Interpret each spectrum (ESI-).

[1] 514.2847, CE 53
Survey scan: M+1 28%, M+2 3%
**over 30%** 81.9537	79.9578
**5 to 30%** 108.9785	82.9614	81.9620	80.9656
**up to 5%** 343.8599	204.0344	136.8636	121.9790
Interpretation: Tentative composition C26H44NO7S-. Much of the strong signal is not assigned to this ion. RT = 5.2 min

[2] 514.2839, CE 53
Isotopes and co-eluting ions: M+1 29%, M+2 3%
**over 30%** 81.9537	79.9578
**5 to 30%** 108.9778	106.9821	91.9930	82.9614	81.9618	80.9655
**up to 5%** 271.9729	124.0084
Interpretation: [M-H]- of C26H45NO7S; probably Taurocholic acid, CC(CCC(=O)NCCS(=O)(=O)O)C1CCC2C3C(O)CC4CC(O)CCC4(C)C3CC(O)C12C or a near isomer. Much of the strong signal is not assigned to this ion. RT = 6.1 min

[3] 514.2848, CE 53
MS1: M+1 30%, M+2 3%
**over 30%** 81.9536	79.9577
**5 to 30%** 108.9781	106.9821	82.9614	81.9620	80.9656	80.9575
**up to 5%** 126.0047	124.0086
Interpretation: [M-H]- of C26H45NO7S; probably Taurocholic acid, CC(CCC(=O)NCCS(=O)(=O)O)C1CCC2C3C(O)CC4CC(O)CCC4(C)C3CC(O)C12C or a near isomer. Class: Steroids and steroid derivatives. RT = 5.6 min.
Structure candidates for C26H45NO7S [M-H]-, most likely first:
  taurohyocholic acid, CC(CCC(=O)NCCS(=O)(=O)O)C1CCC2C3C(O)C(O)C4CC(O)CCC4(C)C3CCC12C: 7%
  Taurocholic acid, CC(CCC(=O)NCCS(=O)(=O)O)C1CCC2C3C(O)CC4CC(O)CCC4(C)C3CC(O)C12C: 6%
  CC(CCC(=O)NCCS(=O)(=O)O)C1CCC2C3(O)CCC4CC(O)CCC4(C)C3CC(O)C12C: 4%
  other: 83%
Peak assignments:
  80.9656 HO3S-
  108.9781 CHO6-
  126.0047 CH4NO6-

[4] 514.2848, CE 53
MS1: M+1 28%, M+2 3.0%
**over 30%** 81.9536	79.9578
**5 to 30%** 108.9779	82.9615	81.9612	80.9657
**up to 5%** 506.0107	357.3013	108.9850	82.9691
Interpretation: Tentative composition C26H44NO7S-. Much of the strong signal is not assigned to this ion. RT = 5.3 min

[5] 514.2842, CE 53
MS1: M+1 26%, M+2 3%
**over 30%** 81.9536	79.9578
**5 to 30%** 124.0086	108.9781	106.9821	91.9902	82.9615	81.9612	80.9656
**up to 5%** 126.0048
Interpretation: [M-H]- of C26H45NO7S; probably Taurocholic acid, CC(CCC(=O)NCCS(=O)(=O)O)C1CCC2C3C(O)CC4CC(O)CCC4(C)C3CC(O)C12C or a near isomer. Much of the strong signal is not assigned to this ion. RT = 5.1 min

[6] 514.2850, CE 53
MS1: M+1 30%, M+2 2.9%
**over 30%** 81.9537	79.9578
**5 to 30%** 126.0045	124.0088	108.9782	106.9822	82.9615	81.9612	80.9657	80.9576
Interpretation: [M-H]- of C26H45NO7S; probably Taurocholic acid, CC(CCC(=O)NCCS(=O)(=O)O)C1CCC2C3C(O)CC4CC(O)CCC4(C)C3CC(O)C12C or a near isomer. Class: Steroids and steroid derivatives. RT = 5.3 min.
Structure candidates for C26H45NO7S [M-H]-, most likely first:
  taurohyocholic acid, CC(CCC(=O)NCCS(=O)(=O)O)C1CCC2C3C(O)C(O)C4CC(O)CCC4(C)C3CCC12C: 7%
  Taurocholic acid, CC(CCC(=O)NCCS(=O)(=O)O)C1CCC2C3C(O)CC4CC(O)CCC4(C)C3CC(O)C12C: 6%
  CC(CCC(=O)NCCS(=O)(=O)O)C1CCC2C3(O)CCC4CC(O)CCC4(C)C3CC(O)C12C: 4%
  other: 83%
Peak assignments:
  80.9657 HO3S-
  108.9782 CHO6-
  126.0045 CH4NO6-

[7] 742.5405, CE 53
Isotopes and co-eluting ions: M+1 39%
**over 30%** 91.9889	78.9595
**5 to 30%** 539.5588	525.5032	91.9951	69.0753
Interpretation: Tentative composition C41H77NO8P-. This scan alone may not settle the call. RT = 6.8 min

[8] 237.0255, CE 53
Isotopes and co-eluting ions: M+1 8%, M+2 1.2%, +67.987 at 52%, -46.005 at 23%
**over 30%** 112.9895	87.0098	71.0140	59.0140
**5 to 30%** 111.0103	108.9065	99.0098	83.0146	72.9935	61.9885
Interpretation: Tentative composition C7H9O9-. Another ion of the same compound would help confirm this. RT = 7.4 min.
Peak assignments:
  59.0140 C2H3O2-
  71.0140 C3H3O2-
  72.9935 C2HO3-
  83.0146 C4H3O2-
  87.0098 C3H3O3-
  99.0098 C4H3O3-

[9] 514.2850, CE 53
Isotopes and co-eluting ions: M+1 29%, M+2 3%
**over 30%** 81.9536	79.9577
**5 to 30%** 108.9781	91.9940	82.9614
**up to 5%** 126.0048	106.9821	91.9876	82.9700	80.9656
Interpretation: Tentative composition C26H44NO7S-. Much of the strong signal is not assigned to this ion. RT = 6.7 min

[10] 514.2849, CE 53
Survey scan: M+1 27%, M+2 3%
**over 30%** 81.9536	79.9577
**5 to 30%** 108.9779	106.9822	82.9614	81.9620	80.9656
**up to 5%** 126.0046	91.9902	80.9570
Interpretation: Tentative composition C26H44NO7S-. Much of the strong signal is not assigned to this ion. RT = 6.2 min

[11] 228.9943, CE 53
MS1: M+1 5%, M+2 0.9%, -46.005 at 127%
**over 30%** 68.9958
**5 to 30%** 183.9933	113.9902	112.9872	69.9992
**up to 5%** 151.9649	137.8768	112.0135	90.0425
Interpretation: The ion is C4H3F6O4-. Class: Organooxygen compounds. This scan alone may not settle the call. RT = 7.3 min.
Peak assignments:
  68.9958 CF3-

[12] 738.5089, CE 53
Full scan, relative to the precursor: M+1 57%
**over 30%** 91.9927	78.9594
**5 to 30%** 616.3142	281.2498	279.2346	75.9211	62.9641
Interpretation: Tentative composition C41H73NO8P-. This scan alone may not settle the call. RT = 6.7 min.
Peak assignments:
  78.9594 O3P-
  281.2498 C18H33O2-

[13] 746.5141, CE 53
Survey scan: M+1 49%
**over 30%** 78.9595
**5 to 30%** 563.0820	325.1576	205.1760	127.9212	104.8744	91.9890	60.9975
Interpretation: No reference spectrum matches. Formula candidates: C43H73NO7P- (42% of fragment height). RT = 6.5 min

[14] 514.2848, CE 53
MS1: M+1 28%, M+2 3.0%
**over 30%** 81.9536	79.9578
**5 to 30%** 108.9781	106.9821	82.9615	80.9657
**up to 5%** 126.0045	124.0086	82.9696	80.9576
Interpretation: [M-H]- of C26H45NO7S; probably Taurocholic acid, CC(CCC(=O)NCCS(=O)(=O)O)C1CCC2C3C(O)CC4CC(O)CCC4(C)C3CC(O)C12C or a near isomer. RT = 5.3 min.
Structure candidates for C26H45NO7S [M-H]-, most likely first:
  taurohyocholic acid, CC(CCC(=O)NCCS(=O)(=O)O)C1CCC2C3C(O)C(O)C4CC(O)CCC4(C)C3CCC12C: 7%
  Taurocholic acid, CC(CCC(=O)NCCS(=O)(=O)O)C1CCC2C3C(O)CC4CC(O)CCC4(C)C3CC(O)C12C: 6%
  CC(CCC(=O)NCCS(=O)(=O)O)C1CCC2C3(O)CCC4CC(O)CCC4(C)C3CC(O)C12C: 4%
  other: 83%
Peak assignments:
  80.9657 HO3S-
  108.9781 CHO6-

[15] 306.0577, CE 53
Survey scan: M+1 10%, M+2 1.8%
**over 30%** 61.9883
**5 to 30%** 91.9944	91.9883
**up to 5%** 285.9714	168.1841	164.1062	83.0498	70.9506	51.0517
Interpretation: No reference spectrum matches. Formula candidates: C9H12N3O9- (39% of fragment height). RT = 5.1 min

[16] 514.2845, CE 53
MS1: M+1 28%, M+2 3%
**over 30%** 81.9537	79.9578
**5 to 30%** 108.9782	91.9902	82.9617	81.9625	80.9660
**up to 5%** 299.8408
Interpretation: Tentative composition C26H44NO7S-. Much of the strong signal is not assigned to this ion. RT = 5.2 min

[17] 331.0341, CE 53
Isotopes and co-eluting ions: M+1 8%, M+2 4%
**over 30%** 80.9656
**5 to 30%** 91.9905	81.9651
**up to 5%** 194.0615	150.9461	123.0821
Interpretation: Reads as inorganic or metal-containing ion. RT = 7.3 min

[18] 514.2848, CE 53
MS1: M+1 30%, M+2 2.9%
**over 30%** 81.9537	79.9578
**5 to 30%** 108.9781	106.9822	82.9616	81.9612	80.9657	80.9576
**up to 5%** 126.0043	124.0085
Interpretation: [M-H]- of C26H45NO7S; probably Taurocholic acid, CC(CCC(=O)NCCS(=O)(=O)O)C1CCC2C3C(O)CC4CC(O)CCC4(C)C3CC(O)C12C or a near isomer. Much of the strong signal is not assigned to this ion. RT = 5.3 min

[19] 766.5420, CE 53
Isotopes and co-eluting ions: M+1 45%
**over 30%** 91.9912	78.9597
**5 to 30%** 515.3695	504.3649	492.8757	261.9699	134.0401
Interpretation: Tentative composition C43H77NO8P-. This scan alone may not settle the call. RT = 6.4 min.
Peak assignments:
  78.9597 O3P-

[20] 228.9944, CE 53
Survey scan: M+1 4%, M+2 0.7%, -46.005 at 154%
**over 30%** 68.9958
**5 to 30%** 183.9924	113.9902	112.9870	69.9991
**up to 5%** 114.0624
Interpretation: The ion is C4H3F6O4-. Class: Organooxygen compounds. This scan alone may not settle the call. RT = 6.5 min.
Peak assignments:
  68.9958 CF3-

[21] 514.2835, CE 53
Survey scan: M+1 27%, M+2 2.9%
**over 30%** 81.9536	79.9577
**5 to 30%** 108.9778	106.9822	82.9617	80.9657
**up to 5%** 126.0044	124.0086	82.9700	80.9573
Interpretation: [M-H]- of C26H45NO7S; probably Taurocholic acid, CC(CCC(=O)NCCS(=O)(=O)O)C1CCC2C3C(O)CC4CC(O)CCC4(C)C3CC(O)C12C or a near isomer. RT = 6.1 min.
Structure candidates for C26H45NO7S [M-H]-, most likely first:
  taurohyocholic acid, CC(CCC(=O)NCCS(=O)(=O)O)C1CCC2C3C(O)C(O)C4CC(O)CCC4(C)C3CCC12C: 7%
  Taurocholic acid, CC(CCC(=O)NCCS(=O)(=O)O)C1CCC2C3C(O)CC4CC(O)CCC4(C)C3CC(O)C12C: 6%
  CC(CCC(=O)NCCS(=O)(=O)O)C1CCC2C3(O)CCC4CC(O)CCC4(C)C3CC(O)C12C: 4%
  other: 83%
Peak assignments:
  80.9657 HO3S-
  108.9778 CHO6-
  126.0044 CH4NO6-

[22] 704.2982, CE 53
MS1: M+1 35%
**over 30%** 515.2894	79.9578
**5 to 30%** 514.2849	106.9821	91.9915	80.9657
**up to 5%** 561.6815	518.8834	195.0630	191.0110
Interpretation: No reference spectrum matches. Formula candidates: C39H44F2N3O5S- (81% of fragment height). RT = 6.5 min

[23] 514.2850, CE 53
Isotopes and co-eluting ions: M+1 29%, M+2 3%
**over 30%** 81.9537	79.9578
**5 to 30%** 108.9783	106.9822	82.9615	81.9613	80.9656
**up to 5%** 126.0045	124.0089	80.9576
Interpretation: [M-H]- of C26H45NO7S; probably Taurocholic acid, CC(CCC(=O)NCCS(=O)(=O)O)C1CCC2C3C(O)CC4CC(O)CCC4(C)C3CC(O)C12C or a near isomer. Class: Steroids and steroid derivatives. RT = 5.7 min.
Structure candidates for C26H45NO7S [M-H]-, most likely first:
  taurohyocholic acid, CC(CCC(=O)NCCS(=O)(=O)O)C1CCC2C3C(O)C(O)C4CC(O)CCC4(C)C3CCC12C: 7%
  Taurocholic acid, CC(CCC(=O)NCCS(=O)(=O)O)C1CCC2C3C(O)CC4CC(O)CCC4(C)C3CC(O)C12C: 6%
  CC(CCC(=O)NCCS(=O)(=O)O)C1CCC2C3(O)CCC4CC(O)CCC4(C)C3CC(O)C12C: 4%
  other: 83%
Peak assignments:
  80.9656 HO3S-
  108.9783 CHO6-

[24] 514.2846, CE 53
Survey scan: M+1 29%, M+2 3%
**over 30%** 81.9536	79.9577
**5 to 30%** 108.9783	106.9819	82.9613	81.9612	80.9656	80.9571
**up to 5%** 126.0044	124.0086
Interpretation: [M-H]- of C26H45NO7S; probably Taurocholic acid, CC(CCC(=O)NCCS(=O)(=O)O)C1CCC2C3C(O)CC4CC(O)CCC4(C)C3CC(O)C12C or a near isomer. Class: Steroids and steroid derivatives. RT = 5.8 min.
Structure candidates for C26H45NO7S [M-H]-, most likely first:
  taurohyocholic acid, CC(CCC(=O)NCCS(=O)(=O)O)C1CCC2C3C(O)C(O)C4CC(O)CCC4(C)C3CCC12C: 7%
  Taurocholic acid, CC(CCC(=O)NCCS(=O)(=O)O)C1CCC2C3C(O)CC4CC(O)CCC4(C)C3CC(O)C12C: 6%
  CC(CCC(=O)NCCS(=O)(=O)O)C1CCC2C3(O)CCC4CC(O)CCC4(C)C3CC(O)C12C: 4%
  other: 83%
Peak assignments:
  80.9656 HO3S-
  106.9819 C2H3O3S-
  108.9783 CHO6-

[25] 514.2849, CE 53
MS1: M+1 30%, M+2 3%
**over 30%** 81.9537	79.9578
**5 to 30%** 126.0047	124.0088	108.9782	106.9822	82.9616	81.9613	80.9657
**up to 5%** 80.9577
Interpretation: [M-H]- of C26H45NO7S; probably Taurocholic acid, CC(CCC(=O)NCCS(=O)(=O)O)C1CCC2C3C(O)CC4CC(O)CCC4(C)C3CC(O)C12C or a near isomer. Much of the strong signal is not assigned to this ion. RT = 6.9 min

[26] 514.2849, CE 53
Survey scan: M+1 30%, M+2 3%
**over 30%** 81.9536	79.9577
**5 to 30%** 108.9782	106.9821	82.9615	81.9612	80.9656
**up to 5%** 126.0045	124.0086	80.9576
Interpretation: [M-H]- of C26H45NO7S; probably Taurocholic acid, CC(CCC(=O)NCCS(=O)(=O)O)C1CCC2C3C(O)CC4CC(O)CCC4(C)C3CC(O)C12C or a near isomer. RT = 6.2 min

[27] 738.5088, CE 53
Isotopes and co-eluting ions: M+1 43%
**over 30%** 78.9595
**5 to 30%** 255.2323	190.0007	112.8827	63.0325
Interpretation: Tentative composition C41H73NO8P-. This scan alone may not settle the call. RT = 6.6 min.
Peak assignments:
  78.9595 O3P-
  255.2323 C16H31O2-

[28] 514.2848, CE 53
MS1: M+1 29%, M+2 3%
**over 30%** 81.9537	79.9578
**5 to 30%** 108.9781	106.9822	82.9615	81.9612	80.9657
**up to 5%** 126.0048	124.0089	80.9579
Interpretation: [M-H]- of C26H45NO7S; probably Taurocholic acid, CC(CCC(=O)NCCS(=O)(=O)O)C1CCC2C3C(O)CC4CC(O)CCC4(C)C3CC(O)C12C or a near isomer. Much of the strong signal is not assigned to this ion. RT = 5.7 min

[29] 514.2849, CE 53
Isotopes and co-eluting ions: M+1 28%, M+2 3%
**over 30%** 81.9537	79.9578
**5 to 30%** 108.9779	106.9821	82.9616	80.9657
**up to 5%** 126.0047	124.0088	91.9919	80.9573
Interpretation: [M-H]- of C26H45NO7S; probably Taurocholic acid, CC(CCC(=O)NCCS(=O)(=O)O)C1CCC2C3C(O)CC4CC(O)CCC4(C)C3CC(O)C12C or a near isomer. Class: Steroids and steroid derivatives. RT = 6.5 min.
Structure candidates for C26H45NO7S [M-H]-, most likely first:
  taurohyocholic acid, CC(CCC(=O)NCCS(=O)(=O)O)C1CCC2C3C(O)C(O)C4CC(O)CCC4(C)C3CCC12C: 7%
  Taurocholic acid, CC(CCC(=O)NCCS(=O)(=O)O)C1CCC2C3C(O)CC4CC(O)CCC4(C)C3CC(O)C12C: 6%
  CC(CCC(=O)NCCS(=O)(=O)O)C1CCC2C3(O)CCC4CC(O)CCC4(C)C3CC(O)C12C: 4%
  other: 83%
Peak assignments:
  80.9657 HO3S-
  108.9779 CHO6-
  126.0047 CH4NO6-

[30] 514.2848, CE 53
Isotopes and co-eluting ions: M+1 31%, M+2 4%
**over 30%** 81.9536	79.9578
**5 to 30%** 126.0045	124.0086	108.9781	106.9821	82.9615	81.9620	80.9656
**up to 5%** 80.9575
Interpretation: [M-H]- of C26H45NO7S; probably Taurocholic acid, CC(CCC(=O)NCCS(=O)(=O)O)C1CCC2C3C(O)CC4CC(O)CCC4(C)C3CC(O)C12C or a near isomer. Class: Steroids and steroid derivatives. RT = 6.7 min.
Structure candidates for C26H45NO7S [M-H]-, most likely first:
  taurohyocholic acid, CC(CCC(=O)NCCS(=O)(=O)O)C1CCC2C3C(O)C(O)C4CC(O)CCC4(C)C3CCC12C: 7%
  Taurocholic acid, CC(CCC(=O)NCCS(=O)(=O)O)C1CCC2C3C(O)CC4CC(O)CCC4(C)C3CC(O)C12C: 6%
  CC(CCC(=O)NCCS(=O)(=O)O)C1CCC2C3(O)CCC4CC(O)CCC4(C)C3CC(O)C12C: 4%
  other: 83%
Peak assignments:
  80.9656 HO3S-
  108.9781 CHO6-
  126.0045 CH4NO6-

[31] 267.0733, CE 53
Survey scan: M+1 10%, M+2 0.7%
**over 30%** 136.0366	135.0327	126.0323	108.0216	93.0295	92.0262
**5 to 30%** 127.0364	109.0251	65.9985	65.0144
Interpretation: Likely Inosine, O=c1nc[nH]c2c1ncn2C1OC(CO)C(O)C1O (C10H12N4O5, [M-H]-). Class: Purine nucleosides. RT = 7.3 min.
Structure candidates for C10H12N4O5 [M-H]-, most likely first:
  Inosine, O=c1nc[nH]c2c1ncn2C1OC(CO)C(O)C1O: 72%
  2-(hydroxymethyl)-5-(7H-purin-6-yloxy)oxolane-3,4-diol, OCC1OC(Oc2ncnc3nc[nH]c23)C(O)C1O: 4%
  other: 24%
Peak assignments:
  65.0144 C3HN2-
  65.9985 C3NO-
  92.0262 C4H2N3-
  108.0216 C6H4O2-•
  126.0323 C6H6O3-•
  135.0327 C7H5NO2-•

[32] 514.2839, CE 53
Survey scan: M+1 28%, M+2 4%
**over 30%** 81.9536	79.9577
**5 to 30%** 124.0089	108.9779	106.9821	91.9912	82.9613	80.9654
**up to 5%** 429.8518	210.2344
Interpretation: Tentative composition C26H44NO7S-. Class: Steroids and steroid derivatives. RT = 4.9 min.
Peak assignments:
  80.9654 HO3S-
  108.9779 CHO6-

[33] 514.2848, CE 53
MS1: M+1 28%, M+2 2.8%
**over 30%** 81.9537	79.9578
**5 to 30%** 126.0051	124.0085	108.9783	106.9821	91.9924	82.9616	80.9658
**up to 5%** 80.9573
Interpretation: [M-H]- of C26H45NO7S; probably Taurocholic acid, CC(CCC(=O)NCCS(=O)(=O)O)C1CCC2C3C(O)CC4CC(O)CCC4(C)C3CC(O)C12C or a near isomer. Class: Steroids and steroid derivatives. RT = 6.6 min.
Structure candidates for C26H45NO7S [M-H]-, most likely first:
  taurohyocholic acid, CC(CCC(=O)NCCS(=O)(=O)O)C1CCC2C3C(O)C(O)C4CC(O)CCC4(C)C3CCC12C: 7%
  Taurocholic acid, CC(CCC(=O)NCCS(=O)(=O)O)C1CCC2C3C(O)CC4CC(O)CCC4(C)C3CC(O)C12C: 6%
  CC(CCC(=O)NCCS(=O)(=O)O)C1CCC2C3(O)CCC4CC(O)CCC4(C)C3CC(O)C12C: 4%
  other: 83%
Peak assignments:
  80.9658 HO3S-
  108.9783 CHO6-
  124.0085 C2H6NO3S-
  126.0051 CH4NO6-

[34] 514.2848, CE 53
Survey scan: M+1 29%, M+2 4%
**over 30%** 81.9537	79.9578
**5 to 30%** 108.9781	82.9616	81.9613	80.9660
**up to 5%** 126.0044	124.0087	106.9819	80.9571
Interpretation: Tentative composition C26H44NO7S-. Much of the strong signal is not assigned to this ion. RT = 5.6 min

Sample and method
Instrument: Thermo Q Exactive Orbitrap
Sample: run type: pooled QC; material: Duodenum; chromatography: HILIC; Merck SeQuant ZIC-HILIC (150 x 2.1 mm, 5 µm)
Data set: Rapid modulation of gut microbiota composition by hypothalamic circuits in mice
